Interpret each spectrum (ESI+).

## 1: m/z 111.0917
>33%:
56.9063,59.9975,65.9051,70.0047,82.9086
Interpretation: Best ion formula, uncertain: C6H11N2+. Some main peaks are unassigned, so the spectrum may be mixed. Eluted at 2090 s.

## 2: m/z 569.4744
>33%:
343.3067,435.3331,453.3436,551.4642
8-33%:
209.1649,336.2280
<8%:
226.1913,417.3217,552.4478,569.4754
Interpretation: Fragments: 453.3436 C24H45N4O4+, 343.3067 C18H39N4O2+. Likely formula C30H60N6O4 ([M+H]+, ion C30H61N6O4+). Class: Carboxylic acids and derivatives. (p = 0.88). Eluted at 1837 s.
Structure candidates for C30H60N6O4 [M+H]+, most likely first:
- NCCCCCCNC(=O)CCCCC(=O)NCCCCCCNC(=O)CCCCC(=O)NCCCCCCN (in silico), p=14%
- none of these, p=86%

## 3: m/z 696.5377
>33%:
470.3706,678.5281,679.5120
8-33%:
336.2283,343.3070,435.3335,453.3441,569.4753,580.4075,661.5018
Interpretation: Assigned ions: 679.5120 C36H67N6O6+, 678.5281 C36H68N7O5+, 470.3706 C24H48N5O4+, 453.3441 C24H45N4O4+. Likely formula C36H69N7O6 ([M+H]+, ion C36H70N7O6+). (p = 0.86). Eluted at 2188 s.

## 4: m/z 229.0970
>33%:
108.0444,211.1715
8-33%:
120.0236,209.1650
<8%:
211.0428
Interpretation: Best ion formula, uncertain: C13H13N2O2+. (p = 0.65). Eluted at 1744 s.

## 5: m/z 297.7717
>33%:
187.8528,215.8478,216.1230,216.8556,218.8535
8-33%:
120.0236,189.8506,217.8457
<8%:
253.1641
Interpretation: Reads as inorganic or metal-containing ion. (p = 0.80). Eluted at 1856 s.

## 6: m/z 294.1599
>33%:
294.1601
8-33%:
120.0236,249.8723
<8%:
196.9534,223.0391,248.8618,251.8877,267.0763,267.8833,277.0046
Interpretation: No annotation. Eluted at 2022 s.

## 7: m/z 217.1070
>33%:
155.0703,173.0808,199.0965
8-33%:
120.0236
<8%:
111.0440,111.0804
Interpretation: Best ion formula, uncertain: C10H17O5+. The call may need more than this one scan. (p = 0.79). Eluted at 1882 s.
Structure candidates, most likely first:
- bis(2-hydroxyethyl) hexanedioate, O=C(CCCCC(=O)OCCO)OCCO as [M+H-H2O]+, p=10%
- Lactone G (AA-DEG), O=C1CCCCC(=O)OCCOCCO1 as [M+H]+, p=10%
- 6-[2-(2-hydroxyethoxy)ethoxy]-6-oxohexanoic acid, O=C(O)CCCCC(=O)OCCOCCO as [M+H-H2O]+, p=7%
- none of these, p=73%

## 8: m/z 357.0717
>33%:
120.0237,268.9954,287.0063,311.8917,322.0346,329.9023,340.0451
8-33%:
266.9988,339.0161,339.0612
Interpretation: Ranked ion formulas (unconfirmed): C9H17N4O9S+ 0.09. Neutral losses: NH3 to 340.0451, H2O to 339.0612, H2O + NH3 to 322.0346. Eluted at 1794 s.

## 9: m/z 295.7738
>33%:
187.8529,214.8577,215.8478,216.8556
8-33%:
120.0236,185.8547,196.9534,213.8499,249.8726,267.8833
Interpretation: Reads as inorganic or metal-containing ion. (p = 0.80). Eluted at 1855 s.

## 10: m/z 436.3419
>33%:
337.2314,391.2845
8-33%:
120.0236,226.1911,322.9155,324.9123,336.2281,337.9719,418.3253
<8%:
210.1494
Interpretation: Best ion formula, uncertain: C26H46NO4+. (p = 0.69). Eluted at 1865 s.

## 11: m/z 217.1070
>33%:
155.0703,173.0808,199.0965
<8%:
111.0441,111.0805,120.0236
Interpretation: Best ion formula, uncertain: C10H17O5+. The call may need more than this one scan. (p = 0.80). Eluted at 1791 s.
Structure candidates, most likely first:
- bis(2-hydroxyethyl) hexanedioate, O=C(CCCCC(=O)OCCO)OCCO as [M+H-H2O]+, p=10%
- Lactone G (AA-DEG), O=C1CCCCC(=O)OCCOCCO1 as [M+H]+, p=10%
- 6-[2-(2-hydroxyethoxy)ethoxy]-6-oxohexanoic acid, O=C(O)CCCCC(=O)OCCOCCO as [M+H-H2O]+, p=7%
- none of these, p=73%

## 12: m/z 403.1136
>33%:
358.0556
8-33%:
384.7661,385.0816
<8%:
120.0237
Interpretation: Ranked ion formulas (unconfirmed): C20H23N2O3S2+ 0.20. Neutral losses: C2H7N to 358.0556. Eluted at 1922 s.

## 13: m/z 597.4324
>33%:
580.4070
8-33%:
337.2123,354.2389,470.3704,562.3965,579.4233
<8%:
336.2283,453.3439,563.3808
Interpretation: Neutral losses: NH3 to 580.4070, H2O to 579.4233, H2O + NH3 to 562.3965. Eluted at 2229 s.

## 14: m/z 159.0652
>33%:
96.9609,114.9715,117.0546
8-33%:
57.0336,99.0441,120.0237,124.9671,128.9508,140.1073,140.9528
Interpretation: Fragment formulas: 117.0546 C5H9O3+, 99.0441 C5H7O2+. Best ion formula, uncertain: C7H11O4+. Some main peaks are unassigned, so the spectrum may be mixed. Eluted at 2263 s.

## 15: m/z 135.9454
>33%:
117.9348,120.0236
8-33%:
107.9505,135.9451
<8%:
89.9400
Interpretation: Reads as inorganic or metal-containing ion. (p = 0.80). Eluted at 2016 s.

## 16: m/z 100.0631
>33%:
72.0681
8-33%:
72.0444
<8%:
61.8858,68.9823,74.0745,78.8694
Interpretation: Neutral losses: CO to 72.0681. Eluted at 2101 s.

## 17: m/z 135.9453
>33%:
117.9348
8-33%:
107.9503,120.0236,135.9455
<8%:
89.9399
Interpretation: Reads as inorganic or metal-containing ion. (p = 0.80). Eluted at 1750 s.

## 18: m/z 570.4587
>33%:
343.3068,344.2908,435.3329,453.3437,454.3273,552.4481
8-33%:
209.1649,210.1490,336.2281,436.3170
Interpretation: Neutral losses: H2O to 552.4481. Eluted at 2171 s.

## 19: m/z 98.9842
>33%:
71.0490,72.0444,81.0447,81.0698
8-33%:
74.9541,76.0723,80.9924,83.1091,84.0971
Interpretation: No annotation. Eluted at 2011 s.

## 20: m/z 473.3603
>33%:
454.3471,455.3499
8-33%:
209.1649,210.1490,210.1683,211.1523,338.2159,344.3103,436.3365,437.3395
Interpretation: Neutral losses: H2O to 455.3499, 2 H2O to 437.3395. Eluted at 1941 s.

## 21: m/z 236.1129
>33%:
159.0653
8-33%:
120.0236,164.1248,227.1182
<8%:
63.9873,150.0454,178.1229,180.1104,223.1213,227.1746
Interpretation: [M+NH4]+ of C9H14O6; a weak lead is triacetin, CC(=O)OCC(COC(C)=O)OC(C)=O or something close to it. (p = 0.53). Eluted at 2243 s.
Structure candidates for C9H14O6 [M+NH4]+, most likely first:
- triacetin, CC(=O)OCC(COC(C)=O)OC(C)=O, p=44%
- none of these, p=56%

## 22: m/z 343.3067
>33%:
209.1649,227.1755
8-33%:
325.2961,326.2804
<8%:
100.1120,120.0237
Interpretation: Ion formula C18H39N4O2+; adduct and structure open. Some main peaks are unassigned, so the spectrum may be mixed. Eluted at 2189 s.

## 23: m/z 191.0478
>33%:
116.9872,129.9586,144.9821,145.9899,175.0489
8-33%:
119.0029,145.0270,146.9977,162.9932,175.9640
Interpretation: Reads as metal adduct ion. (p = 0.59). Eluted at 2029 s.

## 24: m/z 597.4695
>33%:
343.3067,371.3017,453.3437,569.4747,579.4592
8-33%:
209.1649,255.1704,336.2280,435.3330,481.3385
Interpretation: Neutral losses: H2O to 579.4592, CO to 569.4747. Eluted at 2167 s.

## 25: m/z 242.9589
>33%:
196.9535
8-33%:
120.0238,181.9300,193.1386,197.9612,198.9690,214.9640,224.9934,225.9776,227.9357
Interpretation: Probably not a sample metabolite as such: iron adduct ion, FeC7H7O6+. (p = 0.52). Eluted at 1991 s.

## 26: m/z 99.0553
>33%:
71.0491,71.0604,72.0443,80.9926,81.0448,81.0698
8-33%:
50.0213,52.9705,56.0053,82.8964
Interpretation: Fragments: 81.0448 C4H5N2+, 72.0443 C3H6NO+, 71.0604 C3H7N2+. Likely formula C4H6N2O ([M+H]+, ion C4H7N2O+). Eluted at 1788 s.

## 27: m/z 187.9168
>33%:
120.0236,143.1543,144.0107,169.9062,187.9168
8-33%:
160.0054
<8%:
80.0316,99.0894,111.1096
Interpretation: Neutral losses: H2O to 169.9062. Eluted at 1796 s.

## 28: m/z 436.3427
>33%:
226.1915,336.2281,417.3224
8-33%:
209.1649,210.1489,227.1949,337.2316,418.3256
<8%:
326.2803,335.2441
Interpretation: Ranked ion formulas (unconfirmed): C26H46NO4+ 0.56. The first would be C26H45NO4 as [M+H]+. Eluted at 2339 s.

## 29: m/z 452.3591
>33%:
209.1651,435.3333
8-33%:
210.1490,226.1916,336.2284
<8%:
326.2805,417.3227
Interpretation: Fragment formulas: 435.3333 C24H43N4O3+, 417.3227 C24H41N4O2+, 336.2284 C18H30N3O3+, 226.1916 C12H24N3O+, 210.1490 C12H20NO2+, 209.1651 C12H21N2O+. Best ion formula, uncertain: C24H46N5O3+. (p = 0.82). Eluted at 2328 s.

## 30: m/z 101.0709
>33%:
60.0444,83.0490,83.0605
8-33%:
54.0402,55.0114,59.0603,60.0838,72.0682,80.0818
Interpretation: Fragment formulas: 83.0605 C4H7N2+, 60.0444 C2H6NO+, 59.0603 C2H7N2+. Best ion formula, uncertain: C4H9N2O+. (p = 0.87). Eluted at 1790 s.

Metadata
Source given for the study: environmental samples
Acquired on: LTQ Orbitrap Velos Pro
Material: stream water
Microcosm type: biotic
Treatment: DBNPA biocide
Setting: East Elk stream
Health: hydraulic fracturing unimpacted
Time: day 28
Study: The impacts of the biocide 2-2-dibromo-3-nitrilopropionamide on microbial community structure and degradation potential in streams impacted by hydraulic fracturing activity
